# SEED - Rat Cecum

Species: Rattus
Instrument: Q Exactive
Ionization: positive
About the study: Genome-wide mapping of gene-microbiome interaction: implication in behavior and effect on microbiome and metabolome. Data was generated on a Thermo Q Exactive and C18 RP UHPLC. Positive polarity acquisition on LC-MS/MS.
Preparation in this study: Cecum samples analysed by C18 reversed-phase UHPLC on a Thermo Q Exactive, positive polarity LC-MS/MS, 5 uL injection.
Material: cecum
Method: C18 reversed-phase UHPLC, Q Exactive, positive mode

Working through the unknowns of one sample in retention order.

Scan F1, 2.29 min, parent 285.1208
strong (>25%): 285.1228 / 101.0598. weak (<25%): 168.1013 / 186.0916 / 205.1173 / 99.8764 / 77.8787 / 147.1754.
Ion C14H18N2NaO3+, likely [M+Na]+ of C14H18N2O3; structure open. This scan alone may not settle the call. (p = 0.78)

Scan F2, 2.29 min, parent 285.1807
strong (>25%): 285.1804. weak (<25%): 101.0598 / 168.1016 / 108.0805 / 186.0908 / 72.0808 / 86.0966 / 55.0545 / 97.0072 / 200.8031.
Ion C14H25N2O4+, likely [M+H]+ of C14H24N2O4; structure open. This scan alone may not settle the call. (p = 0.76)

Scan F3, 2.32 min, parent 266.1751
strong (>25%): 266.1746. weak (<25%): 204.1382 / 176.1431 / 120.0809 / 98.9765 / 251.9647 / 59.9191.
Fragment formulas: 204.1382 C13H18NO+, 176.1431 C12H18N+, 120.0809 C8H10N+. Ion C15H24NO3+, likely [M+H]+ of C15H23NO3; structure open. (p = 0.71)

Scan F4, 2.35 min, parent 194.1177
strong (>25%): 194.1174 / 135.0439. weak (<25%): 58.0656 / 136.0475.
Mass differences fit C3H9N to 135.0439. Fragment formulas: 135.0439 C8H7O2+, 58.0656 C3H8N+. [M]+ of C11H16NO2; best candidate, uncertain: (4-carboxyphenyl)methyl-trimethylazanium, C[N+](C)(C)Cc1ccc(C(=O)O)cc1. (p = 0.58).
Chance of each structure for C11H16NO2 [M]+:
  (4-carboxyphenyl)methyl-trimethylazanium, C[N+](C)(C)Cc1ccc(C(=O)O)cc1 (0.58)
  (3-carboxyphenyl)methyl-trimethylazanium, C[N+](C)(C)Cc1cccc(C(=O)O)c1 (0.06)
  none of these (0.36)

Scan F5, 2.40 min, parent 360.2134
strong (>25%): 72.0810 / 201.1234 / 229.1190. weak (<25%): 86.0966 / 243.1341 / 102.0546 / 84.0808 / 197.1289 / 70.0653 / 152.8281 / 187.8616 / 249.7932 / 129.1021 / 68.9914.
Main product ions: 229.1190 C10H17N2O4+, 201.1234 C9H17N2O3+, 86.0966 C5H12N+, 72.0810 C4H10N+. Ion C16H30N3O6+, likely [M+H]+ of C16H29N3O6; structure open. (p = 0.95).
Chance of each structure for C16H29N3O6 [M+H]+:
  Val-Glu-Ile, CCC(C)C(NC(=O)C(CCC(=O)O)NC(=O)C(N)C(C)C)C(=O)O (0.07)
  Glu-Val-Ile, CCC(C)C(NC(=O)C(NC(=O)C(N)CCC(=O)O)C(C)C)C(=O)O (0.03)
  none of these (0.90)

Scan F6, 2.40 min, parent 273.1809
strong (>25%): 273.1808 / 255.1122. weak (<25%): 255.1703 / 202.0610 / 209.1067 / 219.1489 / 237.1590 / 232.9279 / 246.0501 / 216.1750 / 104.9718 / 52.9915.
Mass differences fit H2O to 255.1703, 2 H2O to 237.1590, 3 H2O to 219.1489. Ion formula probably C13H25N2O4+. This scan alone may not settle the call.

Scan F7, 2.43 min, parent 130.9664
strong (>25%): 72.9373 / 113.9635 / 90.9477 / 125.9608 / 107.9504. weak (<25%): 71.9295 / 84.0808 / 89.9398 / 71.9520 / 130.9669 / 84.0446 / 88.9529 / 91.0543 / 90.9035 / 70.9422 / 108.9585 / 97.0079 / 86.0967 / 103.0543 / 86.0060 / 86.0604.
Likely inorganic or metal-containing ion. (p = 0.80)

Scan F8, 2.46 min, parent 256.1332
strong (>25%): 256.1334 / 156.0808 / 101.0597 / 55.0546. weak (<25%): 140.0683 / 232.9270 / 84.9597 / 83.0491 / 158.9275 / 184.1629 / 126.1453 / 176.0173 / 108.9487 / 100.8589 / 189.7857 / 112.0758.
Ion formula probably C16H18NO2+. This scan alone may not settle the call. (p = 0.75)

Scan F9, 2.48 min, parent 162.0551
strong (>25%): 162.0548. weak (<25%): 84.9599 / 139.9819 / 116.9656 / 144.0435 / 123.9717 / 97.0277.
Mass differences fit H2O to 144.0435. Ion formula probably C9H8NO2+. This scan alone may not settle the call.

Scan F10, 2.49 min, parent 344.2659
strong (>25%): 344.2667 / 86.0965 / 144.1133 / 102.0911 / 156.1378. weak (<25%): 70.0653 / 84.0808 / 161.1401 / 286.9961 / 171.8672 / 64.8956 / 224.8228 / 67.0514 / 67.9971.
Low-mass fragments fit 156.1378 C9H18NO+, 144.1133 C6H14N3O+, 102.0911 C5H12NO+, 86.0965 C5H12N+, 70.0653 C4H8N+. Candidate ion formulas, none certain: C16H34N5O3+, score 0.09.

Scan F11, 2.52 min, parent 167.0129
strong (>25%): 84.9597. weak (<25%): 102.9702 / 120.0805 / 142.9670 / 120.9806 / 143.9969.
Probably not a sample metabolite as such: calcium adduct ion, CaC5H7N2O2+. (p = 0.86)

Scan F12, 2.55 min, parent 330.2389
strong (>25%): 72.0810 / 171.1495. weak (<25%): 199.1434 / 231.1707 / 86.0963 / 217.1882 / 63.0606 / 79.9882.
Main product ions: 231.1707 C11H23N2O3+, 199.1434 C10H19N2O2+, 171.1495 C9H19N2O+, 72.0810 C4H10N+. Ion C16H32N3O4+, likely [M+H]+ of C16H31N3O4; structure open. (p = 0.99).
Chance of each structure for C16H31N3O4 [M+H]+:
  Val-Val-Leu, CC(C)CC(NC(=O)C(NC(=O)C(N)C(C)C)C(C)C)C(=O)O (0.29)
  Val-Val-Ile, CCC(C)C(NC(=O)C(NC(=O)C(N)C(C)C)C(C)C)C(=O)O (0.18)
  none of these (0.53)

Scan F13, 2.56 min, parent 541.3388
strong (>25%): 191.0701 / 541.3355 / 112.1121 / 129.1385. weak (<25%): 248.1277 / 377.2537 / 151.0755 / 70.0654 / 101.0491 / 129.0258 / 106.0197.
Ion C30H45N4O5+, likely [M+H]+ of C30H44N4O5; structure open. This scan alone may not settle the call. (p = 0.83)

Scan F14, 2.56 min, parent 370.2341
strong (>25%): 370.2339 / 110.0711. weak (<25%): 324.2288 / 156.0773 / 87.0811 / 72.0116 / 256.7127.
Mass differences fit CH2O2 to 324.2288. Peaks explained: 324.2288 C17H30N3O3+, 110.0711 C5H8N3+. Ion formula probably C18H32N3O5+. Likely class: Carboxylic acids and derivatives. (p = 0.84)

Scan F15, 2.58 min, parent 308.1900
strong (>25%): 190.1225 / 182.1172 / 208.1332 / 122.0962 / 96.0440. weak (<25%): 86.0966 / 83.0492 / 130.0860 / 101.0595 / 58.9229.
Low-mass fragments fit 130.0860 C6H12NO2+, 122.0962 C8H12N+, 96.0440 C5H6NO+, 86.0966 C5H12N+, 83.0492 C5H7O+.
